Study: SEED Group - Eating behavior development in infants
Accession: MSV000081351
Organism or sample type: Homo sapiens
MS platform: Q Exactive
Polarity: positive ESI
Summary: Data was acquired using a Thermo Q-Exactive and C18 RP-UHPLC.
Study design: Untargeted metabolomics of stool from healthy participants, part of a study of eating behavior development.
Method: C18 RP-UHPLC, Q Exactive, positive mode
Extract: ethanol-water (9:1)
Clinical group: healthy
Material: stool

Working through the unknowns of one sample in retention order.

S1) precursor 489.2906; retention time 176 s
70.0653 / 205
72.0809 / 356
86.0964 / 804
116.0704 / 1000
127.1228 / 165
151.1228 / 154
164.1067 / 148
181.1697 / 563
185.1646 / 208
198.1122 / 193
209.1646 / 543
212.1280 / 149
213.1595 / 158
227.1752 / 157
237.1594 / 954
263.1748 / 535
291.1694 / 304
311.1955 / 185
Low-mass fragments fit 151.1228 C9H15N2+, 127.1228 C7H15N2+, 116.0704 C5H10NO2+, 86.0964 C5H12N+, 72.0809 C4H10N+, 70.0653 C4H8N+. Commonly read as 86.0964 (leucine or isoleucine immonium), 70.0653 (proline immonium), though other structures fit. Ranked ion formulas (unconfirmed): C22H41N4O8+ (95% of fragment height).

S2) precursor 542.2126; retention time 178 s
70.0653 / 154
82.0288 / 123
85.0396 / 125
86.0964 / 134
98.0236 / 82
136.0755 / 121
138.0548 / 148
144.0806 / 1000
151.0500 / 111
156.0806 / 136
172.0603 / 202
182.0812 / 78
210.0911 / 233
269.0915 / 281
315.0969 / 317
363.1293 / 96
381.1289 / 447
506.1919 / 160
Ion formula probably C27H32N3O9+. Estimated probability 0.66.
Peak formulas, by exact mass: 70.0653 C4H8N+ | 82.0288 C4H4NO+ | 85.0396 C3H5N2O+ | 86.0964 C5H12N+ | 98.0236 C4H4NO2+ | 136.0755 C8H10NO+ | 138.0548 C7H8NO2+ | 144.0806 C10H10N+ | 151.0500 C7H7N2O2+ | 156.0806 C11H10N+ | 172.0603 C7H10NO4+ | 182.0812 C9H12NO3+ | 210.0911 C14H12NO+ | 269.0915 C15H13N2O3+ | 315.0969 C16H15N2O5+ | 381.1289 C17H21N2O8+ (C10H11NO lost) | 506.1919 C27H28N3O7+ (2 H2O lost)

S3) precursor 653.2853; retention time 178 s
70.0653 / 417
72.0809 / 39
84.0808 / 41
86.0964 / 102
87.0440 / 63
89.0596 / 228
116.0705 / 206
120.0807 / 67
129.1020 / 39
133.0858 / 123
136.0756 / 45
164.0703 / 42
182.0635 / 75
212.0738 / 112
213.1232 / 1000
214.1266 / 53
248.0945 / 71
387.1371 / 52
Ion C30H45N4O10S+, likely [M+H]+ of C30H44N4O10S; structure open. Estimated probability 0.86.
Peak formulas, by exact mass: 70.0653 C4H8N+ | 84.0808 C5H10N+ | 86.0964 C5H12N+ | 87.0440 C4H7O2+ | 89.0596 C4H9O2+ | 116.0705 C5H10NO2+ | 120.0807 C8H10N+ | 133.0858 C6H13O3+ | 136.0756 C8H10NO+ | 164.0703 C9H10NO2+ | 182.0635 C9H12NOS+ | 212.0738 C10H14NO2S+ | 213.1232 C10H17N2O3+ | 248.0945 C10H18NO4S+ | 387.1371 C20H23N2O4S+
Candidates for C30H44N4O10S [M+H]+, with the chance of each: CSCCC(NCC(=O)C(O)C(O)C(O)CO)C(=O)NC(Cc1ccccc1)C(=O)N1CCCC1C(=O)N1CCCC1C(=O)O (in silico), p=0.22 | not listed, p=0.78

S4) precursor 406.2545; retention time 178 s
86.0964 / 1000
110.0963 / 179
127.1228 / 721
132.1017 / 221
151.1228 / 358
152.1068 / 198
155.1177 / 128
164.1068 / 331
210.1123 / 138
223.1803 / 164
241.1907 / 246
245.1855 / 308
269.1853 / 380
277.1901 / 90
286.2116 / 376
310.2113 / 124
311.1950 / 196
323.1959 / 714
Ion formula probably C18H36N3O7+. Estimated probability 0.53.
Peak formulas, by exact mass: 86.0964 C5H12N+ | 110.0963 C7H12N+ | 127.1228 C7H15N2+ | 132.1017 C6H14NO2+ | 151.1228 C9H15N2+ | 152.1068 C9H14NO+ | 155.1177 C8H15N2O+ | 164.1068 C10H14NO+ | 210.1123 C11H16NO3+ (C7H20N2O4 lost) | 223.1803 C13H23N2O+ (C5H13NO6 lost) | 241.1907 C13H25N2O2+ (C5H11NO5 lost) | 245.1855 C12H25N2O3+ (C6H11NO4 lost) | 269.1853 C14H25N2O3+ (C4H11NO4 lost) | 277.1901 C16H25N2O2+ (C2H11NO5 lost) | 286.2116 C14H28N3O3+ (C4H8O4 lost) | 310.2113 C16H28N3O3+ (C2H8O4 lost) | 311.1950 C16H27N2O4+ (C2H9NO3 lost) | 323.1959 C17H27N2O4+ (CH9NO3 lost)

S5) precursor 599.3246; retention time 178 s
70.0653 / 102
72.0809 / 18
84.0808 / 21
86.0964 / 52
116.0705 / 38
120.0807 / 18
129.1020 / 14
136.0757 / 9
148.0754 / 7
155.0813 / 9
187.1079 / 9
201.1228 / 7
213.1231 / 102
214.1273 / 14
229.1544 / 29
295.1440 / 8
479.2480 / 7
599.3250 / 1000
Low-mass fragments fit 155.0813 C7H11N2O2+, 136.0757 C8H10NO+, 120.0807 C8H10N+, 116.0705 C5H10NO2+, 86.0964 C5H12N+, 84.0808 C5H10N+, 72.0809 C4H10N+, 70.0653 C4H8N+. Commonly read as 120.0807 (phenylalanine immonium), 86.0964 (leucine or isoleucine immonium), 84.0808 (lysine or pipecolate immonium), though other structures fit. Ranked ion formulas (unconfirmed): C23H47N6O12+ (96% of fragment height).

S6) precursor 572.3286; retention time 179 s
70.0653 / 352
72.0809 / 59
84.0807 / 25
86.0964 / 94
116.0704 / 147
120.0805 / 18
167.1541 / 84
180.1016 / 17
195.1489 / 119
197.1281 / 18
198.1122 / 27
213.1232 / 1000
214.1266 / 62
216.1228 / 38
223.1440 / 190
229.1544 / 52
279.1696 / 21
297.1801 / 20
Low-mass fragments fit 167.1541 C10H19N2+, 116.0704 C5H10NO2+, 86.0964 C5H12N+, 72.0809 C4H10N+, 70.0653 C4H8N+. Commonly read as 70.0653 (proline immonium), though other structures fit. Ranked ion formulas (unconfirmed): C26H46N5O9+ (95% of fragment height).

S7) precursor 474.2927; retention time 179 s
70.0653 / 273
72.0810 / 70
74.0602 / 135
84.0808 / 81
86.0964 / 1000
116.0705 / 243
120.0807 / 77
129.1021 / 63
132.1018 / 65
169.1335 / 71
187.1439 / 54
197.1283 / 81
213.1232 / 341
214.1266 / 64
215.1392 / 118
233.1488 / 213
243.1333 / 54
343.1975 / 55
Ion formula probably C21H40N5O7+. Estimated probability 0.53.
Peak formulas, by exact mass: 70.0653 C4H8N+ | 72.0810 C4H10N+ | 74.0602 C3H8NO+ | 84.0808 C5H10N+ | 86.0964 C5H12N+ | 116.0705 C5H10NO2+ | 120.0807 C8H10N+ | 129.1021 C6H13N2O+ | 132.1018 C6H14NO2+ | 169.1335 C9H17N2O+ | 187.1439 C9H19N2O2+ | 197.1283 C10H17N2O2+ | 213.1232 C10H17N2O3+ | 215.1392 C10H19N2O3+ | 233.1488 C10H21N2O4+ | 243.1333 C11H19N2O4+ | 343.1975 C15H27N4O5+ (C6H13NO2 lost)

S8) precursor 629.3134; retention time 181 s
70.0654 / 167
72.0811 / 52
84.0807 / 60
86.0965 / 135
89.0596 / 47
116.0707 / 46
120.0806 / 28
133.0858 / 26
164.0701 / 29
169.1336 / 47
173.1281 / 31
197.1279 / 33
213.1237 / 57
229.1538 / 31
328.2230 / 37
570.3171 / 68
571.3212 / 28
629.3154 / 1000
Low-mass fragments fit 169.1336 C9H17N2O+, 133.0858 C6H13O3+, 120.0806 C8H10N+, 116.0707 C5H10NO2+, 89.0596 C4H9O2+, 86.0965 C5H12N+, 84.0807 C5H10N+, 72.0811 C4H10N+, 70.0654 C4H8N+. Commonly read as 133.0858 (polyethylene glycol unit), 120.0806 (phenylalanine immonium), 89.0596 (polyethylene glycol unit), though other structures fit.

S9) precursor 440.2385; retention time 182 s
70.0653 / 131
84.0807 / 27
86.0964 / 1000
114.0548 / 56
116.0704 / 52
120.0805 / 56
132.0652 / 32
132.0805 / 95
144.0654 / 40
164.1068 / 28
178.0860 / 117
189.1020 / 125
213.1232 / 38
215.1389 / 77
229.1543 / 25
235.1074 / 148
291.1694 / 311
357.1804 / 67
Ion formula probably C21H34N3O7+. Estimated probability 0.53.
Peak formulas, by exact mass: 70.0653 C4H8N+ | 86.0964 C5H12N+ | 114.0548 C5H8NO2+ | 116.0704 C5H10NO2+ | 120.0805 C8H10N+ | 132.0805 C9H10N+ | 178.0860 C10H12NO2+ | 189.1020 C11H13N2O+ | 215.1389 C10H19N2O3+ | 235.1074 C12H15N2O3+ | 291.1694 C16H23N2O3+ (C5H11NO4 lost) | 357.1804 C20H25N2O4+ (CH9NO3 lost)

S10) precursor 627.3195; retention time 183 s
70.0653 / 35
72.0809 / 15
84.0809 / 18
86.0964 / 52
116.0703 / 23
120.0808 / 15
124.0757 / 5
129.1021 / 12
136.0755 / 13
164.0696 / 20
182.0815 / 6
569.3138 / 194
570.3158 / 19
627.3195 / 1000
Low-mass fragments fit 136.0755 C8H10NO+, 129.1021 C6H13N2O+, 120.0808 C8H10N+, 116.0703 C5H10NO2+, 86.0964 C5H12N+, 84.0809 C5H10N+, 72.0809 C4H10N+, 70.0653 C4H8N+. Commonly read as 86.0964 (leucine or isoleucine immonium), 70.0653 (proline immonium), though other structures fit.

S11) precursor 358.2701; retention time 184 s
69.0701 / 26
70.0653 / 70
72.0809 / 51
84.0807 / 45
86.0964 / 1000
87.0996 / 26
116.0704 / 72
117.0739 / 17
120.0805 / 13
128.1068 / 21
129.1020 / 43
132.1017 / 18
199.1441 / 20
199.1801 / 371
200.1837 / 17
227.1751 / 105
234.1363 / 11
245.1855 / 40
Ion C18H36N3O4+, likely [M+H]+ of C18H35N3O4; structure open. Estimated probability 0.98.
Peak formulas, by exact mass: 70.0653 C4H8N+ | 72.0809 C4H10N+ | 84.0807 C5H10N+ | 86.0964 C5H12N+ | 116.0704 C5H10NO2+ | 129.1020 C6H13N2O+ | 199.1801 C11H23N2O+ (C7H13NO3 lost) | 227.1751 C12H23N2O2+ (C6H13NO2 lost)
Candidates for C18H35N3O4 [M+H]+, with the chance of each: Leu-leu-leu, CC(C)CC(N)C(=O)NC(CC(C)C)C(=O)NC(CC(C)C)C(=O)O, p=0.15 | Ile-Ile-Ile, CCC(C)C(N)C(=O)NC(C(=O)NC(C(=O)O)C(C)CC)C(C)CC, p=0.04 | not listed, p=0.81

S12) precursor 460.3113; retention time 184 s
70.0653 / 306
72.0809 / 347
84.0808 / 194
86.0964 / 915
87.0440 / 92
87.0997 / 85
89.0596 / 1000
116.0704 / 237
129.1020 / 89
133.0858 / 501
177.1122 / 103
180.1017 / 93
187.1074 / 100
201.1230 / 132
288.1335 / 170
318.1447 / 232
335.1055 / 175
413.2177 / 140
Ion formula probably C20H46NO10+. Likely class: Organooxygen compounds. A better scan would help confirm this. Estimated probability 0.87.
Peak formulas, by exact mass: 87.0440 C4H7O2+ | 89.0596 C4H9O2+ | 133.0858 C6H13O3+ | 177.1122 C8H17O4+ | 180.1017 C10H14NO2+

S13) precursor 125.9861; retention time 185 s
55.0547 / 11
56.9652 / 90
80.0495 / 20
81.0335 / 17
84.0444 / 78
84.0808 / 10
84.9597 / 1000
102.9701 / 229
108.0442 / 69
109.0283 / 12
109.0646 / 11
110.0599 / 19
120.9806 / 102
Probably not a sample metabolite as such: calcium adduct ion, CaC3H4NO2+. Estimated probability 0.65.

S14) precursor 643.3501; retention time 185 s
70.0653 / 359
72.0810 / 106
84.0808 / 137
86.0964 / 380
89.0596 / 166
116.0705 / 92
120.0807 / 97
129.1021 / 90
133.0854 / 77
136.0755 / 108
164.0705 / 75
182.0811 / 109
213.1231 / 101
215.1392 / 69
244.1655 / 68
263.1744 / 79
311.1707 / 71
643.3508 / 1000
Low-mass fragments fit 136.0755 C8H10NO+, 129.1021 C6H13N2O+, 120.0807 C8H10N+, 116.0705 C5H10NO2+, 89.0596 C4H9O2+, 86.0964 C5H12N+, 84.0808 C5H10N+, 72.0810 C4H10N+, 70.0653 C4H8N+. Commonly read as 136.0755 (tyrosine immonium), 120.0807 (phenylalanine immonium), 89.0596 (polyethylene glycol unit), though other structures fit.

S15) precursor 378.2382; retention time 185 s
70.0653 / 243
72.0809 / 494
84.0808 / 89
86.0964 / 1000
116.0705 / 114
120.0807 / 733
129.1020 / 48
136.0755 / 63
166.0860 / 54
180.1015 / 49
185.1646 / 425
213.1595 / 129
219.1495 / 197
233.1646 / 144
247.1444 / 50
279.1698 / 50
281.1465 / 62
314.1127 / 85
Tentatively Val-Ile-Phe, CCC(C)C(NC(=O)C(N)C(C)C)C(=O)NC(Cc1ccccc1)C(=O)O or a related isomer (C20H31N3O4, [M+H]+). Likely class: Polypeptides. Estimated probability 0.52.
Peak formulas, by exact mass: 70.0653 C4H8N+ | 72.0809 C4H10N+ | 84.0808 C5H10N+ | 86.0964 C5H12N+ | 116.0705 C5H10NO2+ | 120.0807 C8H10N+ | 129.1020 C6H13N2O+ | 136.0755 C8H10NO+ | 166.0860 C9H12NO2+ | 180.1015 C10H14NO2+ (C10H18N2O2 lost) | 185.1646 C10H21N2O+ (C10H11NO3 lost) | 213.1595 C11H21N2O2+ (C9H11NO2 lost) | 219.1495 C13H19N2O+ (C7H13NO3 lost) | 233.1646 C14H21N2O+ (C6H11NO3 lost) | 247.1444 C14H19N2O2+ (C6H13NO2 lost) | 279.1698 C15H23N2O3+ (C5H9NO lost)
Candidates for C20H31N3O4 [M+H]+, with the chance of each: Val-Leu-Phe, CC(C)CC(NC(=O)C(N)C(C)C)C(=O)NC(Cc1ccccc1)C(=O)O, p=0.19 | Val-Ile-Phe, CCC(C)C(NC(=O)C(N)C(C)C)C(=O)NC(Cc1ccccc1)C(=O)O, p=0.08 | not listed, p=0.73

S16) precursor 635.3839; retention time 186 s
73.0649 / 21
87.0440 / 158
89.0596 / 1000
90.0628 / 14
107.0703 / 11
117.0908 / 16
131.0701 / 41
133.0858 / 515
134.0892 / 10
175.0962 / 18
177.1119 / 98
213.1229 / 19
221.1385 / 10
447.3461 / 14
[M+H]+ of C28H58O15, probably HO-PEG14-OH, OCCOCCOCCOCCOCCOCCOCCOCCOCCOCCOCCOCCOCCOCCO. Likely class: Organooxygen compounds. Estimated probability 0.83.
Peak formulas, by exact mass: 87.0440 C4H7O2+ | 89.0596 C4H9O2+ from *CCOCCO | 131.0701 C6H11O3+ | 133.0858 C6H13O3+ from *CCOCCOCCO | 177.1119 C8H17O4+ from *CCOCCOCCOCCO
Candidates for C28H58O15 [M+H]+, with the chance of each: HO-PEG14-OH, OCCOCCOCCOCCOCCOCCOCCOCCOCCOCCOCCOCCOCCOCCO, p=0.83 | not listed, p=0.17

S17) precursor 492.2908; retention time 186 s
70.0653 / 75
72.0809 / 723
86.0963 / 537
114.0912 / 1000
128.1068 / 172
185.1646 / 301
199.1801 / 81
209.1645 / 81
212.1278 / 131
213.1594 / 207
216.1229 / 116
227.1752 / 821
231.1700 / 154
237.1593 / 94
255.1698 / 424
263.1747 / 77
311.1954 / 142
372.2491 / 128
Ion C22H42N3O9+, likely [M+H]+ of C22H41N3O9; structure open. Estimated probability 0.78.
Peak formulas, by exact mass: 70.0653 C4H8N+ | 72.0809 C4H10N+ | 86.0963 C5H12N+ | 114.0912 C6H12NO+ | 128.1068 C7H14NO+ | 185.1646 C10H21N2O+ | 199.1801 C11H23N2O+ | 209.1645 C12H21N2O+ | 212.1278 C11H18NO3+ | 213.1594 C11H21N2O2+ | 216.1229 C10H18NO4+ | 227.1752 C12H23N2O2+ | 231.1700 C11H23N2O3+ | 237.1593 C13H21N2O2+ | 255.1698 C13H23N2O3+ | 263.1747 C15H23N2O2+ | 311.1954 C16H27N2O4+ (C6H15NO5 lost) | 372.2491 C18H34N3O5+ (C4H8O4 lost)

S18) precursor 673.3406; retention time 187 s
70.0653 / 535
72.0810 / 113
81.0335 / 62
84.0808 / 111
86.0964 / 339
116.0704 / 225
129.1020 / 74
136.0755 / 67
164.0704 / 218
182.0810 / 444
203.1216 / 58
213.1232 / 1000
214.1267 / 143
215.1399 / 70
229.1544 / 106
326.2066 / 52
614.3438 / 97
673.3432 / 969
Low-mass fragments fit 136.0755 C8H10NO+, 116.0704 C5H10NO2+, 86.0964 C5H12N+, 84.0808 C5H10N+, 81.0335 C5H5O+, 72.0810 C4H10N+, 70.0653 C4H8N+. Commonly read as 86.0964 (leucine or isoleucine immonium), 70.0653 (proline immonium), though other structures fit.

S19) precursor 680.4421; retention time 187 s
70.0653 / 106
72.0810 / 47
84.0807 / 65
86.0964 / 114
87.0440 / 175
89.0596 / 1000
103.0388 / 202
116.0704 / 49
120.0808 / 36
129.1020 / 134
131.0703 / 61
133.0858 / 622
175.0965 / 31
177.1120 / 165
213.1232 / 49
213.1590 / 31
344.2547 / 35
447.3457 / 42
Tentatively OCCOCCOCCOCCOCCOCCOCCCCOCCOCCOCCOCCOCCOCCOCCO or a related isomer (C30H62O15, [M+NH4]+). Likely class: Organooxygen compounds. Estimated probability 0.51.
Peak formulas, by exact mass: 87.0440 C4H7O2+ | 89.0596 C4H9O2+ | 103.0388 C4H7O3+ | 131.0703 C6H11O3+ | 133.0858 C6H13O3+ | 177.1120 C8H17O4+
Candidates for C30H62O15 [M+NH4]+, with the chance of each: CCOCCOCCOCCOCCOCCOCCOCCOCCOCCOCCOCCOCCOCCOCCO, p=0.30 | OCCOCCOCCOCCOCCOCCOCCCCOCCOCCOCCOCCOCCOCCOCCO, p=0.17 | not listed, p=0.53

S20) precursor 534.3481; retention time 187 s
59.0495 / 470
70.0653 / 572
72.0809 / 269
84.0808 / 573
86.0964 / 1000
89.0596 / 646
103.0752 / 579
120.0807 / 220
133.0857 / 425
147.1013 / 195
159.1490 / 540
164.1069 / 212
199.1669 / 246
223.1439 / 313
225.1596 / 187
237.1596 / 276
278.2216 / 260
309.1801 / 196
Ion formula probably C23H52NO12+. Estimated probability 0.89.
Peak formulas, by exact mass: 59.0495 C3H7O+ | 89.0596 C4H9O2+ | 103.0752 C5H11O2+ | 133.0857 C6H13O3+ | 147.1013 C7H15O3+ | 164.1069 C10H14NO+

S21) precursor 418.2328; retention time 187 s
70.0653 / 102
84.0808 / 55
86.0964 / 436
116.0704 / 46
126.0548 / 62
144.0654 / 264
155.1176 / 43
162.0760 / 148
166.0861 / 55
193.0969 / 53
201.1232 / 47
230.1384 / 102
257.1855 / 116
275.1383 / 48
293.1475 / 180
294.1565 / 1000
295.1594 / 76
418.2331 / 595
Ion formula probably C22H32N3O5+. Estimated probability 0.50.
Peak formulas, by exact mass: 70.0653 C4H8N+ | 84.0808 C5H10N+ | 86.0964 C5H12N+ | 116.0704 C5H10NO2+ | 126.0548 C6H8NO2+ | 144.0654 C6H10NO3+ | 155.1176 C8H15N2O+ | 162.0760 C6H12NO4+ | 166.0861 C9H12NO2+ | 193.0969 C10H13N2O2+ | 201.1232 C9H17N2O3+ | 230.1384 C11H20NO4+ (C11H12N2O lost) | 257.1855 C13H25N2O3+ (C9H7NO2 lost) | 275.1383 C15H19N2O3+ (C7H13NO2 lost) | 294.1565 C15H22N2O4+• | 418.2331 C22H32N3O5+ (precursor)

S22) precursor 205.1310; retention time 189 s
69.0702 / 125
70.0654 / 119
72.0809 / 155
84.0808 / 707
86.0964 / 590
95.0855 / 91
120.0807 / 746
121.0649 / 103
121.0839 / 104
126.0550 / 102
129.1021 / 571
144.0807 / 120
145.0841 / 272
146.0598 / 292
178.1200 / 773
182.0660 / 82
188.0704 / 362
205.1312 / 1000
Ion C10H18N2NaO+, likely [M+Na]+ of C10H18N2O; structure open. A better scan would help confirm this. Estimated probability 0.92.
Peak formulas, by exact mass: 69.0702 C5H9+ (C5H9N2NaO lost) | 70.0654 C4H8N+ (C6H10NNaO lost) | 72.0809 C4H10N+ (C6H8NNaO lost) | 84.0808 C5H10N+ (C5H8NNaO lost) | 86.0964 C5H12N+ (C5H6NNaO lost) | 95.0855 C7H11+ (C3H7N2NaO lost) | 120.0807 C8H10N+ (C2H8NNaO lost) | 121.0649 C8H9O+ (C2H9N2Na lost) | 129.1021 C6H13N2O+ (C4H5Na lost) | 178.1200 C9H17NNaO+ (HCN lost) | 205.1312 C10H18N2NaO+ (precursor)

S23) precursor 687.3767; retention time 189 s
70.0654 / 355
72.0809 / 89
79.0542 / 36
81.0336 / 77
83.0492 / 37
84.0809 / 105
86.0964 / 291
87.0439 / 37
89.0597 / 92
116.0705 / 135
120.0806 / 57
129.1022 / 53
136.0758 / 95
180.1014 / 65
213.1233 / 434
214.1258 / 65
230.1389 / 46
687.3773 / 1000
Low-mass fragments fit 136.0758 C8H10NO+, 129.1022 C6H13N2O+, 120.0806 C8H10N+, 116.0705 C5H10NO2+, 89.0597 C4H9O2+, 87.0439 C4H7O2+, 86.0964 C5H12N+, 84.0809 C5H10N+, 83.0492 C5H7O+, 81.0336 C5H5O+, 79.0542 C6H7+, 72.0809 C4H10N+, 70.0654 C4H8N+. Commonly read as 136.0758 (tyrosine immonium), 89.0597 (polyethylene glycol unit), 86.0964 (leucine or isoleucine immonium), though other structures fit.

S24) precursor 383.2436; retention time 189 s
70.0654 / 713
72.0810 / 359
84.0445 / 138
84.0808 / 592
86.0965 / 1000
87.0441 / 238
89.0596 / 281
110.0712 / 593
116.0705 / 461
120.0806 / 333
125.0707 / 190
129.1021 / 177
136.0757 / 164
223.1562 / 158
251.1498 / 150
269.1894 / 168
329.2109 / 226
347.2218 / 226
Neutral losses: 2 H2O to 347.2218. Low-mass fragments fit 136.0757 C8H10NO+, 129.1021 C6H13N2O+, 125.0707 C6H9N2O+, 120.0806 C8H10N+, 116.0705 C5H10NO2+, 110.0712 C5H8N3+, 89.0596 C4H9O2+, 87.0441 C4H7O2+, 86.0965 C5H12N+, 84.0808 C5H10N+, 84.0445 C4H6NO+, 72.0810 C4H10N+, 70.0654 C4H8N+. Commonly read as 136.0757 (tyrosine immonium), 120.0806 (phenylalanine immonium), 110.0712 (histidine immonium), though other structures fit.

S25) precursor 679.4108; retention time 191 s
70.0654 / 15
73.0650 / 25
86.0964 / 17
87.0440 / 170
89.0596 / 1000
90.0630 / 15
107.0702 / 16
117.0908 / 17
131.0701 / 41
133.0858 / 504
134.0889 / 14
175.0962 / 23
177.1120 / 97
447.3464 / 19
[M+H]+ of C30H62O16, probably HO-PEG15-OH, OCCOCCOCCOCCOCCOCCOCCOCCOCCOCCOCCOCCOCCOCCOCCO. Likely class: Organooxygen compounds. Estimated probability 0.86.
Peak formulas, by exact mass: 87.0440 C4H7O2+ | 89.0596 C4H9O2+ from *CCOCCO | 131.0701 C6H11O3+ | 133.0858 C6H13O3+ from *CCOCCOCCO | 177.1120 C8H17O4+ from *CCOCCOCCOCCO
Candidates for C30H62O16 [M+H]+, with the chance of each: HO-PEG15-OH, OCCOCCOCCOCCOCCOCCOCCOCCOCCOCCOCCOCCOCCOCCOCCO, p=0.86 | not listed, p=0.14
